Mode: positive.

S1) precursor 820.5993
* mz 85.1017 int 0.154 id C6H13+
* mz 87.0446 int 0.148 id C4H7O2+
* mz 89.0602 int 1.000 id C4H9O2+
* mz 90.0634 int 0.043
* mz 97.1016 int 0.046 id C7H13+
* mz 111.1170 int 0.031
* mz 117.0912 int 0.109 id C6H13O2+
* mz 131.0703 int 0.042 id C6H11O3+
* mz 133.0859 int 0.531 id C6H13O3+
* mz 134.0892 int 0.036
* mz 177.1120 int 0.159 id C8H17O4+
* mz 221.1380 int 0.033
* mz 257.2472 int 0.051 id C16H33O2+
* mz 301.2729 int 0.029
Interpretation: Likely formula C40H82O15 ([M+NH4]+, ion C40H86NO15+). (p = 0.85). It comes off at 328 s.
Chance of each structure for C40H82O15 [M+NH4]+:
- CCCCCCCCCCCCOCCOCCOCCOCCOCCOCCOCCOCCOCCOCCOCCOCCOCCOCCO, p=0.30
- none of these, p=0.70

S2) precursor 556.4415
* mz 85.1017 int 0.175 id C6H13+
* mz 87.0446 int 0.049 id C4H7O2+
* mz 89.0602 int 1.000 id C4H9O2+
* mz 90.0635 int 0.050
* mz 97.1016 int 0.042 id C7H13+
* mz 117.0912 int 0.057 id C6H13O2+
* mz 133.0860 int 0.549 id C6H13O3+
* mz 134.0892 int 0.038
* mz 177.1120 int 0.199 id C8H17O4+
* mz 221.1384 int 0.036
* mz 257.2471 int 0.071 id C16H33O2+
* mz 301.2734 int 0.045 id C18H37O3+
* mz 371.2274 int 0.062 id C16H35O9+
* mz 539.4149 int 0.091 id C28H59O9+ (NH3 lost)
Interpretation: [M+NH4]+ of C28H58O9; a weak lead is Octaethylene glycol monododecyl ether, CCCCCCCCCCCCOCCOCCOCCOCCOCCOCCOCCOCCO or something close to it. (p = 0.58). It comes off at 332 s.
Chance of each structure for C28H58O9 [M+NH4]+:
- Octaethylene glycol monododecyl ether, CCCCCCCCCCCCOCCOCCOCCOCCOCCOCCOCCOCCO, p=0.58
- none of these, p=0.42

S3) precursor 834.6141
* mz 85.1017 int 0.232 id C6H13+
* mz 87.0446 int 0.159 id C4H7O2+
* mz 89.0602 int 1.000 id C4H9O2+
* mz 90.0634 int 0.041
* mz 97.1016 int 0.036
* mz 99.1172 int 0.038
* mz 113.1326 int 0.033
* mz 117.0912 int 0.126 id C6H13O2+
* mz 131.0703 int 0.051 id C6H11O3+
* mz 133.0859 int 0.657 id C6H13O3+
* mz 134.0892 int 0.042
* mz 177.1120 int 0.213 id C8H17O4+
* mz 221.1380 int 0.043 id C10H21O5+
* mz 834.6158 int 0.035 id precursor
Interpretation: [M+NH4]+ of C41H84O15; a weak lead is CCCCCCCCCCCCCOCCOCCOCCOCCOCCOCCOCCOCCOCCOCCOCCOCCOCCOCCO or something close to it. (p = 0.51). It comes off at 329 s.
Chance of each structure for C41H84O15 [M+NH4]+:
- CCCCCCCCCCCCCOCCOCCOCCOCCOCCOCCOCCOCCOCCOCCOCCOCCOCCOCCO, p=0.37
- CC(C)CCCCCCCCCCOCCOCCOCCOCCOCCOCCOCCOCCOCCOCCOCCOCCOCCOCCO, p=0.05
- none of these, p=0.58

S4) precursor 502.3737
* mz 85.1017 int 0.243 id C6H13+
* mz 89.0602 int 1.000
* mz 121.0649 int 0.495 id C8H9O+
* mz 133.0859 int 0.693
* mz 147.0802 int 0.112 id C10H11O+
* mz 165.0908 int 0.390 id C10H13O2+
* mz 177.1121 int 0.193
* mz 209.1169 int 0.130 id C12H17O3+
* mz 247.2052 int 0.242 id C17H27O+
* mz 291.2312 int 0.338
* mz 359.2057 int 0.442 id C18H31O7+
* mz 360.2091 int 0.117
* mz 485.3467 int 0.239 id C27H49O7+ (NH3 lost)
* mz 486.3506 int 0.096
Interpretation: [M+NH4]+ of C27H48O7; a weak lead is CCCCCCCCCc1ccc(OCCOCCOCCOCCOCCOCCO)cc1 or something close to it. (p = 0.51). It comes off at 327 s.
Chance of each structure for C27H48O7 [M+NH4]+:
- CCCCCCC(C)(C)c1ccc(OCCOCCOCCOCCOCCOCCO)cc1, p=0.21
- CCCCCCCCCc1ccc(OCCOCCOCCOCCOCCOCCO)cc1, p=0.14
- none of these, p=0.65

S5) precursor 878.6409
* mz 85.1017 int 0.210 id C6H13+
* mz 87.0445 int 0.183 id C4H7O2+
* mz 89.0602 int 1.000 id C4H9O2+
* mz 90.0634 int 0.038
* mz 117.0911 int 0.132 id C6H13O2+
* mz 131.0703 int 0.051 id C6H11O3+
* mz 133.0859 int 0.616 id C6H13O3+
* mz 134.0892 int 0.043
* mz 161.1171 int 0.034
* mz 175.0966 int 0.036
* mz 177.1120 int 0.210 id C8H17O4+
* mz 183.2105 int 0.034
* mz 221.1379 int 0.043 id C10H21O5+
* mz 878.6457 int 0.039 id precursor
Interpretation: Likely formula C43H88O16 ([M+NH4]+, ion C43H92NO16+). (p = 0.71). It comes off at 330 s.
Chance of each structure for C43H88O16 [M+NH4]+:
- CCCCCCCCCCCCCOCCOCCOCCOCCOCCOCCOCCOCCOCCOCCOCCOCCOCCOCCOCCO, p=0.36
- CC(C)CCCCCCCCCCOCCOCCOCCOCCOCCOCCOCCOCCOCCOCCOCCOCCOCCOCCOCCO, p=0.07
- none of these, p=0.57

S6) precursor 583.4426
* mz 85.1017 int 0.190 id C6H13+
* mz 87.0446 int 0.072 id C4H7O2+
* mz 89.0602 int 1.000 id C4H9O2+
* mz 90.0635 int 0.044
* mz 95.0860 int 0.029
* mz 97.1016 int 0.045 id C7H13+
* mz 103.0394 int 0.057 id C4H7O3+
* mz 111.1171 int 0.031
* mz 117.0912 int 0.061 id C6H13O2+
* mz 125.0962 int 0.029
* mz 133.0859 int 0.492 id C6H13O3+
* mz 134.0891 int 0.029
* mz 177.1121 int 0.140 id C8H17O4+
* mz 241.2163 int 0.038
Interpretation: Likely Polidocanol, CCCCCCCCCCCCOCCOCCOCCOCCOCCOCCOCCOCCOCCO or a close isomer (C30H62O10, [M+H]+). (p = 0.82). It comes off at 332 s.
Chance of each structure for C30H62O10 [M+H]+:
- Polidocanol, CCCCCCCCCCCCOCCOCCOCCOCCOCCOCCOCCOCCOCCO, p=0.82
- none of these, p=0.18

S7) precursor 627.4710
* mz 81.0705 int 0.058 id C6H9+
* mz 85.1017 int 0.179 id C6H13+
* mz 87.0446 int 0.098 id C4H7O2+
* mz 89.0602 int 1.000 id C4H9O2+
* mz 95.0859 int 0.081 id C7H11+
* mz 97.1016 int 0.059 id C7H13+
* mz 103.0394 int 0.052 id C4H7O3+
* mz 107.0859 int 0.062 id C8H11+
* mz 109.1014 int 0.076 id C8H13+
* mz 117.0912 int 0.068 id C6H13O2+
* mz 133.0860 int 0.486 id C6H13O3+
* mz 177.1122 int 0.145 id C8H17O4+
* mz 325.1982 int 0.266
* mz 326.2013 int 0.059
Interpretation: Ion formula probably C32H67O11+. This ion alone may not settle the call. (p = 0.77). It comes off at 331 s.

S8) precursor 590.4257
* mz 85.1017 int 0.218 id C6H13+
* mz 87.0445 int 0.145 id C4H7O2+
* mz 89.0602 int 1.000
* mz 121.0649 int 0.256 id C8H9O+
* mz 133.0859 int 0.692
* mz 147.0803 int 0.112 id C10H11O+
* mz 165.0908 int 0.174 id C10H13O2+
* mz 177.1121 int 0.195
* mz 247.2053 int 0.232 id C17H27O+
* mz 291.2313 int 0.333 id C19H31O2+
* mz 292.2348 int 0.078
* mz 335.2576 int 0.062
* mz 447.2586 int 0.073 id C22H39O9+
* mz 573.3989 int 0.129 id C31H57O9+ (NH3 lost)
Interpretation: [M+NH4]+ of C31H56O9; a weak lead is CCCCCCCCCc1ccc(OCCOCCOCCOCCOCCOCCOCCOCCO)cc1 or something close to it. (p = 0.52). It comes off at 326 s.
Chance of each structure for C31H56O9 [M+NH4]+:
- CCCCCCCCCc1ccc(OCCOCCOCCOCCOCCOCCOCCOCCO)cc1, p=0.30
- CCCCCCC(C)(C)c1ccc(OCCOCCOCCOCCOCCOCCOCCOCCO)cc1, p=0.20
- none of these, p=0.50

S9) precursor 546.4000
* mz 85.1017 int 0.218 id C6H13+
* mz 87.0445 int 0.105 id C4H7O2+
* mz 89.0602 int 1.000
* mz 121.0649 int 0.350 id C8H9O+
* mz 133.0859 int 0.742
* mz 147.0802 int 0.101 id C10H11O+
* mz 165.0908 int 0.238 id C10H13O2+
* mz 177.1120 int 0.207
* mz 209.1169 int 0.128 id C12H17O3+
* mz 247.2052 int 0.220 id C17H27O+
* mz 291.2312 int 0.302 id C19H31O2+
* mz 292.2348 int 0.084
* mz 403.2319 int 0.164 id C20H35O8+
* mz 529.3726 int 0.178 id C29H53O8+ (NH3 lost)
Interpretation: [M+NH4]+ of C29H52O8; a weak lead is CCCCCCCCCc1ccc(OCCOCCOCCOCCOCCOCCOCCO)cc1 or something close to it. (p = 0.52). It comes off at 326 s.
Chance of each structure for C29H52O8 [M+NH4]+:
- CCCCCCCCCc1ccc(OCCOCCOCCOCCOCCOCCOCCO)cc1, p=0.22
- CCCCCCC(C)(C)c1ccc(OCCOCCOCCOCCOCCOCCOCCO)cc1, p=0.18
- none of these, p=0.60

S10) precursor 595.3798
* mz 81.0704 int 0.012 id C6H9+
* mz 89.0602 int 0.034
* mz 95.0859 int 0.013 id C7H11+
* mz 105.0337 int 0.062 id C7H5O+
* mz 107.0858 int 0.012 id C8H11+
* mz 109.1014 int 0.016 id C8H13+
* mz 133.0858 int 0.020
* mz 149.0596 int 0.144 id C9H9O2+
* mz 150.0627 int 0.011
* mz 163.0751 int 0.153 id C10H11O2+
* mz 164.0785 int 0.011
* mz 193.0859 int 0.034 id C11H13O3+
* mz 509.2711 int 0.022 id C25H42NaO9+ (C6H14 lost)
* mz 595.3810 int 1.000 id precursor
Interpretation: Ion formula probably C31H56NaO9+. (p = 0.71). It comes off at 326 s.
Chance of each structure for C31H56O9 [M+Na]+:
- CCCCCCC(C)(C)c1ccc(OCCOCCOCCOCCOCCOCCOCCOCCO)cc1, p=0.20
- CCCCCCCCCc1ccc(OCCOCCOCCOCCOCCOCCOCCOCCO)cc1, p=0.04
- CCC(C)(C)CC(C)(C)c1ccc(OCCOCCOCCOCCOCCOCCOCCOCCO)cc1 (in silico), p=0.03
- none of these, p=0.73

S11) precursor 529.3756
* mz 85.1017 int 0.231 id C6H13+
* mz 87.0445 int 0.107 id C4H7O2+
* mz 89.0602 int 1.000
* mz 119.0340 int 0.292 id C4H7O4+
* mz 121.0649 int 0.359 id C8H9O+
* mz 125.0961 int 0.090
* mz 133.0859 int 0.615
* mz 147.0803 int 0.103 id C10H11O+
* mz 165.0908 int 0.194 id C10H13O2+
* mz 175.0964 int 0.150 id C8H15O4+
* mz 177.1121 int 0.158
* mz 247.2053 int 0.187 id C17H27O+
* mz 291.2314 int 0.197 id C19H31O2+
* mz 529.3723 int 0.146 id precursor
Interpretation: Ion formula probably C29H53O8+. (p = 0.56). It comes off at 327 s.
Chance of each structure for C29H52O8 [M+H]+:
- CCCCCCCCCc1ccc(OCCOCCOCCOCCOCCOCCOCCO)cc1, p=0.43
- none of these, p=0.57

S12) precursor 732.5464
* mz 85.1017 int 0.165 id C6H13+
* mz 87.0446 int 0.110 id C4H7O2+
* mz 89.0602 int 1.000 id C4H9O2+
* mz 90.0635 int 0.045
* mz 97.1016 int 0.049 id C7H13+
* mz 117.0912 int 0.093 id C6H13O2+
* mz 131.0702 int 0.035
* mz 133.0859 int 0.514 id C6H13O3+
* mz 134.0892 int 0.037
* mz 177.1120 int 0.174 id C8H17O4+
* mz 221.1379 int 0.034
* mz 257.2472 int 0.060 id C16H33O2+
* mz 301.2731 int 0.035
* mz 732.5469 int 0.030 id precursor
Interpretation: [M+NH4]+ of C36H74O13; a weak lead is CCCCCCCCCCCCOCCOCCOCCOCCOCCOCCOCCOCCOCCOCCOCCOCCO or something close to it. Class: Organooxygen compounds. (p = 0.55). It comes off at 329 s.
Chance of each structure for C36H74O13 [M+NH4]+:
- CCCCCCCCCCCCOCCOCCOCCOCCOCCOCCOCCOCCOCCOCCOCCOCCO, p=0.55
- none of these, p=0.45

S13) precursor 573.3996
* mz 85.1017 int 0.198 id C6H13+
* mz 87.0445 int 0.158 id C4H7O2+
* mz 89.0602 int 1.000
* mz 93.0703 int 0.079 id C7H9+
* mz 121.0648 int 0.281 id C8H9O+
* mz 125.0961 int 0.073
* mz 133.0859 int 0.593
* mz 147.0803 int 0.111 id C10H11O+
* mz 149.0959 int 0.091 id C10H13O+
* mz 165.0909 int 0.162 id C10H13O2+
* mz 177.1120 int 0.160
* mz 247.2053 int 0.187 id C17H27O+
* mz 291.2314 int 0.229 id C19H31O2+
* mz 573.3995 int 0.181 id precursor
Interpretation: [M+H]+ of C31H56O9; a weak lead is CCCCCCCCCc1ccc(OCCOCCOCCOCCOCCOCCOCCOCCO)cc1 or something close to it. Class: Phenol ethers. (p = 0.52). It comes off at 327 s.
Chance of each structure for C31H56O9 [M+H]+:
- CCCCCCCCCc1ccc(OCCOCCOCCOCCOCCOCCOCCOCCO)cc1, p=0.25
- CCCCCCC(C)(C)c1ccc(OCCOCCOCCOCCOCCOCCOCCOCCO)cc1, p=0.06
- CCC(C)CCC(CC)c1ccc(OCCOCCOCCOCCOCCOCCOCCOCCO)cc1, p=0.03
- none of these, p=0.66

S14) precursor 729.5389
* mz 83.0861 int 0.042 id C6H11+
* mz 85.1017 int 0.223 id C6H13+
* mz 87.0446 int 0.142 id C4H7O2+
* mz 89.0602 int 1.000 id C4H9O2+
* mz 90.0635 int 0.043
* mz 95.0860 int 0.034
* mz 97.1016 int 0.051 id C7H13+
* mz 117.0912 int 0.104 id C6H13O2+
* mz 125.0962 int 0.039
* mz 131.0705 int 0.039
* mz 133.0860 int 0.591 id C6H13O3+
* mz 134.0894 int 0.043
* mz 177.1121 int 0.151 id C8H17O4+
* mz 227.1273 int 0.049 id C12H19O4+
Interpretation: Ion formula probably C37H77O13+. This ion alone may not settle the call. (p = 0.59). It comes off at 332 s.

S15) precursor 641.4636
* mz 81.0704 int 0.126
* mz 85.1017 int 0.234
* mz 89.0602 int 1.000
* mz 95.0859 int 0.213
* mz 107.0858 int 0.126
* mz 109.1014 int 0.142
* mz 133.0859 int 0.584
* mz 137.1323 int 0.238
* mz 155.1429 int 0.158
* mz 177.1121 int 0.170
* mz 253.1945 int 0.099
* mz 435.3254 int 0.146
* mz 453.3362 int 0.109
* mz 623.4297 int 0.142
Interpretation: Low-mass fragments fit 137.1323 C10H17+, 109.1014 C8H13+, 107.0858 C8H11+, 95.0859 C7H11+, 89.0602 C4H9O2+, 85.1017 C6H13+, 81.0704 C6H9+. Possible markers: 89.0602 (polyethylene glycol unit). No confident formula. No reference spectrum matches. It comes off at 331 s.

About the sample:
Organism or sample type: Homo sapiens
Instrument: Q Exactive
Study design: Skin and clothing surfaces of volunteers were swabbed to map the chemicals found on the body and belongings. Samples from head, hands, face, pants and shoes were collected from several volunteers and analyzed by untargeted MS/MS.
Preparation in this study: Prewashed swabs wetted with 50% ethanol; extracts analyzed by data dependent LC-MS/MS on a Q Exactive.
Extract: 50% ethanol swab
Material: skin and surface swab
Title: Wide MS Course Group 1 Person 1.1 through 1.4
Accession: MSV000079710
